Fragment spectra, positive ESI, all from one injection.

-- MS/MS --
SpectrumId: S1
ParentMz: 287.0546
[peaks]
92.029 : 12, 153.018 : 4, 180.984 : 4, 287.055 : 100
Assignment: Ion formula probably C15H11O6+. Possibly formed in the source.

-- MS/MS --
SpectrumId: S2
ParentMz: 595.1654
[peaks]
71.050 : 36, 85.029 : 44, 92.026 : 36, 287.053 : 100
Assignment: Composition C27H31O15+; not identified further.
Assigned peaks: 92.026 = C6H4O+• | 85.029 = C4H5O2+ | 71.050 = C4H7O+

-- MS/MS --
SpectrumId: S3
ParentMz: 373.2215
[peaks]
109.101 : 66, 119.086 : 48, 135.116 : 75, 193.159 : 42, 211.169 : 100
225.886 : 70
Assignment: Tentatively CC1=C(CCC(C)OC2OC(CO)C(O)C(O)C2O)C(C)(C)CC(=O)C1 or a related isomer (C19H32O7, [M+H]+). Likely class: Fatty Acyls.
Assigned peaks: 211.169 = C13H23O2+ (loss of C6H10O5) | 193.159 = C13H21O+ (loss of C6H12O6) | 135.116 = C10H15+ | 119.086 = C9H11+ | 109.101 = C8H13+
Structure candidates for C19H32O7 [M+H]+, most likely first: CC1=C(CCC(C)OC2OC(CO)C(O)C(O)C2O)C(C)(C)CC(=O)C1 (52%) | not listed (48%)

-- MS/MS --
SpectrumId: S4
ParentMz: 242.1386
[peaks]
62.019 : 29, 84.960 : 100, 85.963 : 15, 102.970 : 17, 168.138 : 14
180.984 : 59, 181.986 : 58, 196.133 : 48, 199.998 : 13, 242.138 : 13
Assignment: Ion formula probably C12H20NO4+. Some main peaks are unassigned, so the spectrum may be mixed.

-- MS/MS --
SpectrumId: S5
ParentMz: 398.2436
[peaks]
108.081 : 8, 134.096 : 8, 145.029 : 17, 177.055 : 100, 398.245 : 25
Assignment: Ion C23H32N3O3+, likely [M+H]+ of C23H31N3O3; structure open.
Assigned peaks: 398.245 = C23H32N3O3+ precursor | 177.055 = C10H9O3+ | 145.029 = C9H5O2+ | 134.096 = C9H12N+ | 108.081 = C7H10N+

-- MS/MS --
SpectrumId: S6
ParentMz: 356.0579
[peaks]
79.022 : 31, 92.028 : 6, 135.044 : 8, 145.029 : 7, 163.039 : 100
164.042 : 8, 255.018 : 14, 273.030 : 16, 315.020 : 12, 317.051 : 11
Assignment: Tentative formulas, best first: C10H18N3O7S2+ 0.20. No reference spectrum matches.

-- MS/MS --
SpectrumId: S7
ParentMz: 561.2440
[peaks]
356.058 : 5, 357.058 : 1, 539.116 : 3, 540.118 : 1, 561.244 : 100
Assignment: Ion formula probably C28H37N2O10+. This scan alone may not settle the call.

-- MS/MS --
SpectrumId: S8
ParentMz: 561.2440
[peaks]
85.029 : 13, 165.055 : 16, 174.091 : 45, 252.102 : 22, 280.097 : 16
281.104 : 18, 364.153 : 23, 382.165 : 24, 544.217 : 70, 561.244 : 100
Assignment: Ion formula probably C28H37N2O10+.
Assigned peaks: 561.244 = C28H37N2O10+ precursor | 544.217 = C28H34NO10+ (loss of NH3) | 382.165 = C22H24NO5+ (loss of C6H13NO5) | 364.153 = C22H22NO4+ (loss of C6H15NO6) | 281.104 = C17H15NO3+• | 280.097 = C17H14NO3+ | 252.102 = C16H14NO2+ | 174.091 = C11H12NO+ | 165.055 = C9H9O3+ | 85.029 = C4H5O2+

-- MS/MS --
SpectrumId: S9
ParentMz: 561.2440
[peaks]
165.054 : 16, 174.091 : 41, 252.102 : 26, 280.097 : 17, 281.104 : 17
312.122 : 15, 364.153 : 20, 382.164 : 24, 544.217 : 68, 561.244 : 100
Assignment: Ion formula probably C28H37N2O10+.
Assigned peaks: 561.244 = C28H37N2O10+ precursor | 544.217 = C28H34NO10+ (loss of NH3) | 382.164 = C22H24NO5+ (loss of C6H13NO5) | 364.153 = C22H22NO4+ (loss of C6H15NO6) | 312.122 = C18H18NO4+ | 281.104 = C17H15NO3+• | 280.097 = C17H14NO3+ | 252.102 = C16H14NO2+ | 174.091 = C11H12NO+ | 165.054 = C9H9O3+

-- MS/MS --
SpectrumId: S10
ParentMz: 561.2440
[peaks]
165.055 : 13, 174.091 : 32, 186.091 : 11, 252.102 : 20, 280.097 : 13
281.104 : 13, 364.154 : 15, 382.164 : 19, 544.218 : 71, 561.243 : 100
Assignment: Ion formula probably C28H37N2O10+.
Assigned peaks: 561.243 = C28H37N2O10+ precursor | 544.218 = C28H34NO10+ (loss of NH3) | 382.164 = C22H24NO5+ (loss of C6H13NO5) | 364.154 = C22H22NO4+ (loss of C6H15NO6) | 281.104 = C17H15NO3+• | 280.097 = C17H14NO3+ | 252.102 = C16H14NO2+ | 186.091 = C12H12NO+ | 174.091 = C11H12NO+ | 165.055 = C9H9O3+

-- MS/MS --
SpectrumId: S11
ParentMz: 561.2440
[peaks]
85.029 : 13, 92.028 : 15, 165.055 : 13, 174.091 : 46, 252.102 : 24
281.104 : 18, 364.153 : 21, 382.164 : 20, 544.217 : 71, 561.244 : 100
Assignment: Ion formula probably C28H37N2O10+.
Assigned peaks: 561.244 = C28H37N2O10+ precursor | 544.217 = C28H34NO10+ (loss of NH3) | 382.164 = C22H24NO5+ (loss of C6H13NO5) | 364.153 = C22H22NO4+ (loss of C6H15NO6) | 281.104 = C17H15NO3+• | 252.102 = C16H14NO2+ | 174.091 = C11H12NO+ | 165.055 = C9H9O3+ | 85.029 = C4H5O2+

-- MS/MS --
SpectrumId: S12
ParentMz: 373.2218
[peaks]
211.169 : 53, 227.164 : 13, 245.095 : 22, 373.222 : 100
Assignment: Ion formula probably C19H33O7+.
Assigned peaks: 373.222 = C19H33O7+ precursor | 227.164 = C13H23O3+ (loss of C6H10O4) | 211.169 = C13H23O2+ (loss of C6H10O5)
Structure candidates for C19H32O7 [M+H]+, most likely first: Megastigm-5-en-4-one 9-glucoside, CC1=C(CCC(C)OC2OC(CO)C(O)C(O)C2O)C(C)(C)CCC1=O (28%) | not listed (72%)

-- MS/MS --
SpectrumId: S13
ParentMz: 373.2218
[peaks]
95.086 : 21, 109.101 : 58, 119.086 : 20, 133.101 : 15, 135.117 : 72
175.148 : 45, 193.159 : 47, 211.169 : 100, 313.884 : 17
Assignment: Tentatively CC1=C(CCC(C)OC2OC(CO)C(O)C(O)C2O)C(C)(C)CC(=O)C1 or a related isomer (C19H32O7, [M+H]+).
Assigned peaks: 211.169 = C13H23O2+ (loss of C6H10O5) | 193.159 = C13H21O+ (loss of C6H12O6) | 175.148 = C13H19+ (loss of C6H14O7) | 135.117 = C10H15+ | 133.101 = C10H13+ | 119.086 = C9H11+ | 109.101 = C8H13+ | 95.086 = C7H11+
Structure candidates for C19H32O7 [M+H]+, most likely first: CC1=C(CCC(C)OC2OC(CO)C(O)C(O)C2O)C(C)(C)CC(=O)C1 (54%) | not listed (46%)

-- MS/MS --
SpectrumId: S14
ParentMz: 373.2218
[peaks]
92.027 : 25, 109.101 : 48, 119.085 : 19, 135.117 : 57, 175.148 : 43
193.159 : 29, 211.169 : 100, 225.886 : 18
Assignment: Tentatively CC1=C(CCC(C)OC2OC(CO)C(O)C(O)C2O)C(C)(C)CC(=O)C1 or a related isomer (C19H32O7, [M+H]+). Likely class: Fatty Acyls.
Assigned peaks: 211.169 = C13H23O2+ (loss of C6H10O5) | 193.159 = C13H21O+ (loss of C6H12O6) | 175.148 = C13H19+ (loss of C6H14O7) | 135.117 = C10H15+ | 119.085 = C9H11+ | 109.101 = C8H13+ | 92.027 = C6H4O+•
Structure candidates for C19H32O7 [M+H]+, most likely first: CC1=C(CCC(C)OC2OC(CO)C(O)C(O)C2O)C(C)(C)CC(=O)C1 (53%) | not listed (47%)

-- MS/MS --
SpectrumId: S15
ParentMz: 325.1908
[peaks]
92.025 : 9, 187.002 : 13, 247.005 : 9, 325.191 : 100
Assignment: Ion formula probably C20H25N2O2+.

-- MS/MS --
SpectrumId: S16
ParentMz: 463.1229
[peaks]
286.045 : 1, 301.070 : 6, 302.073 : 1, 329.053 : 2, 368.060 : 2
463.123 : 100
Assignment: Composition C22H23O11+; not identified further.

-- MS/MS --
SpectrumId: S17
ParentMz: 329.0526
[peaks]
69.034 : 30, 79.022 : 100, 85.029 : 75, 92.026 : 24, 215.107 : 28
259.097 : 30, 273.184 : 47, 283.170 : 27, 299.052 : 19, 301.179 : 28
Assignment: Fragments with one fitting formula: 85.029 C4H5O2+. No formula scored well. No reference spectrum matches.

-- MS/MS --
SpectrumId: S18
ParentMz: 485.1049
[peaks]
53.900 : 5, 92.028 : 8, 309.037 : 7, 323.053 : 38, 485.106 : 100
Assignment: Ion C22H22NaO11+, likely [M+Na]+ of C22H22O11; structure open.
Assigned peaks: 485.106 = C22H22NaO11+ precursor | 323.053 = C16H12NaO6+ (loss of C6H10O5) | 309.037 = C15H10NaO6+ (loss of C7H12O5)
Structure candidates for C22H22O11 [M+Na]+, most likely first: Tectoridin, COc1c(OC2OC(CO)C(O)C(O)C2O)cc2occ(-c3ccc(O)cc3)c(=O)c2c1O (33%) | not listed (67%)

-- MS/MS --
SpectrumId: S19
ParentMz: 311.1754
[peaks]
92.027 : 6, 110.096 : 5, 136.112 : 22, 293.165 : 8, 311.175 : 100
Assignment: Ion C19H23N2O2+, likely [M+H]+ of C19H22N2O2; structure open.
Assigned peaks: 311.175 = C19H23N2O2+ precursor | 293.165 = C19H21N2O+ (loss of H2O) | 136.112 = C9H14N+ (loss of C10H9NO2) | 110.096 = C7H12N+

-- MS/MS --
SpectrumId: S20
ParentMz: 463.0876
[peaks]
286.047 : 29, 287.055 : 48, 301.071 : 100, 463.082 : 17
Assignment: Losses from the precursor: C6H8O6 to 287.055. Tentative formulas, best first: C21H19O12+ 0.82. If C21H19O12+: fragments: 301.071 C16H13O6+, 287.055 C15H11O6+. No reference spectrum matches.

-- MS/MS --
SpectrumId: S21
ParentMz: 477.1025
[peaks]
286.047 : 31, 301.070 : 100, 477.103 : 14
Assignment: Tentatively Chrysoeriol glucuronide, COc1cc(-c2cc(=O)c3c(O)cc(OC4OC(C(=O)O)C(O)C(O)C4O)cc3o2)ccc1O or a related isomer (C22H20O12, [M+H]+). Likely class: Flavonoids.
Assigned peaks: 477.103 = C22H21O12+ precursor | 301.070 = C16H13O6+ (loss of C6H8O6) | 286.047 = C15H10O6+•
Structure candidates for C22H20O12 [M+H]+, most likely first: Chrysoeriol glucuronide, COc1cc(-c2cc(=O)c3c(O)cc(OC4OC(C(=O)O)C(O)C(O)C4O)cc3o2)ccc1O (26%) | Diosmetin 7-glucuronide, COc1ccc(-c2cc(=O)c3c(O)cc(OC4OC(C(=O)O)C(O)C(O)C4O)cc3o2)cc1O (17%) | not listed (57%)

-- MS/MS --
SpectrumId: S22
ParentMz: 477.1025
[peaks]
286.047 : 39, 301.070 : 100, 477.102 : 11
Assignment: Tentatively Chrysoeriol glucuronide, COc1cc(-c2cc(=O)c3c(O)cc(OC4OC(C(=O)O)C(O)C(O)C4O)cc3o2)ccc1O or a related isomer (C22H20O12, [M+H]+). Likely class: Flavonoids.
Assigned peaks: 477.102 = C22H21O12+ precursor | 301.070 = C16H13O6+ (loss of C6H8O6) | 286.047 = C15H10O6+•
Structure candidates for C22H20O12 [M+H]+, most likely first: Chrysoeriol glucuronide, COc1cc(-c2cc(=O)c3c(O)cc(OC4OC(C(=O)O)C(O)C(O)C4O)cc3o2)ccc1O (26%) | Diosmetin 7-glucuronide, COc1ccc(-c2cc(=O)c3c(O)cc(OC4OC(C(=O)O)C(O)C(O)C4O)cc3o2)cc1O (17%) | not listed (57%)

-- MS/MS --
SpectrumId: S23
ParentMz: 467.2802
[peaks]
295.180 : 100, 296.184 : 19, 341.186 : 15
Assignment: Ion formula probably C30H35N4O+.
Assigned peaks: 295.180 = C19H23N2O+ (loss of C11H12N2)

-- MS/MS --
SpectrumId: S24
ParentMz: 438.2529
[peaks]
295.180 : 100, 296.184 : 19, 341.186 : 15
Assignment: Tentative formulas, best first: C20H40NO7S+ 0.12. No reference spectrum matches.

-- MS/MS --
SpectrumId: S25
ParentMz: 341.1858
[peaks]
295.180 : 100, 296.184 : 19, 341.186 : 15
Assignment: Ion C20H25N2O3+, likely [M+H]+ of C20H24N2O3; structure open.
Assigned peaks: 341.186 = C20H25N2O3+ precursor | 295.180 = C19H23N2O+ (loss of CH2O2)

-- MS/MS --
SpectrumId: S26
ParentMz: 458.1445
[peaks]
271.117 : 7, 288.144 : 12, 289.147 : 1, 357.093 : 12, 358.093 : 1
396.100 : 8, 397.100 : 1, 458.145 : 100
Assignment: Composition C23H24NO9+; not identified further. This scan alone may not settle the call.

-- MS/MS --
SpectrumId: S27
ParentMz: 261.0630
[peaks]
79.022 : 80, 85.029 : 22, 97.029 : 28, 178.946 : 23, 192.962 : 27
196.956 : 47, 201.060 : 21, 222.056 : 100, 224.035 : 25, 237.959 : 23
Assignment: Fragments with one fitting formula: 97.029 C5H5O2+, 85.029 C4H5O2+. No formula scored well. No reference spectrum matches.

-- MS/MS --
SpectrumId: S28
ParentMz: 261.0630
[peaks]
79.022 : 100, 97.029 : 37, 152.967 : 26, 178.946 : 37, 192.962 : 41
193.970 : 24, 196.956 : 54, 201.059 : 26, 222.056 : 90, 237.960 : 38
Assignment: Fragments with one fitting formula: 97.029 C5H5O2+. No formula scored well. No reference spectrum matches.

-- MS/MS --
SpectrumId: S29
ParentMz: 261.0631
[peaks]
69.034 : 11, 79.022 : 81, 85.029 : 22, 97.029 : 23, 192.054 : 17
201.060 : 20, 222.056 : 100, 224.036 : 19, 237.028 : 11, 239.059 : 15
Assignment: Fragments with one fitting formula: 97.029 C5H5O2+, 85.029 C4H5O2+. No formula scored well. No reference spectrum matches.

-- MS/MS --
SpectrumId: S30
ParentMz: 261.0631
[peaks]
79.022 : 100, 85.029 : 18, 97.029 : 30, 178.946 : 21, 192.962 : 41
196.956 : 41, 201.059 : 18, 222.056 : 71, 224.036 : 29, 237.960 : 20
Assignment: Fragments with one fitting formula: 97.029 C5H5O2+, 85.029 C4H5O2+. No formula scored well. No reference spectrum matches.

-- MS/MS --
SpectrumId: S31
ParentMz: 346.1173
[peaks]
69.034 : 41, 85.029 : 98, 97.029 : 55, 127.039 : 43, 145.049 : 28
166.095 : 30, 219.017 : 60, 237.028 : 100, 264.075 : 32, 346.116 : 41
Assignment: Fragments with one fitting formula: 145.049 C6H9O4+, 127.039 C6H7O3+, 97.029 C5H5O2+, 85.029 C4H5O2+. No formula scored well. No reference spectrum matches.

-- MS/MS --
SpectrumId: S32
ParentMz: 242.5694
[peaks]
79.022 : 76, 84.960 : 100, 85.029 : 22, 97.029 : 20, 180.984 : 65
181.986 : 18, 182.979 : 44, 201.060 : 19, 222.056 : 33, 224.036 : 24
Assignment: No formula scored well. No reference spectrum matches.

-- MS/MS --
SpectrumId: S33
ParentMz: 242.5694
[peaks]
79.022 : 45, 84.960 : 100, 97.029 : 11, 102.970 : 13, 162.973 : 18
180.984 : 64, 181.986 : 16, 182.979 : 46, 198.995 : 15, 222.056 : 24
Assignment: No formula scored well. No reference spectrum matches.

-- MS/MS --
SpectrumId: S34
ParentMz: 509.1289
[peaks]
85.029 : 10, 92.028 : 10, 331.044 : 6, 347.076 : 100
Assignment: Tentatively Spinacetin 3-glucoside, COc1cc(-c2oc3cc(O)c(OC)c(O)c3c(=O)c2OC2OC(CO)C(O)C(O)C2O)ccc1O or a related isomer (C23H24O13, [M+H]+).
Assigned peaks: 347.076 = C17H15O8+ (loss of C6H10O5) | 331.044 = C16H11O8+ (loss of C7H14O5) | 85.029 = C4H5O2+
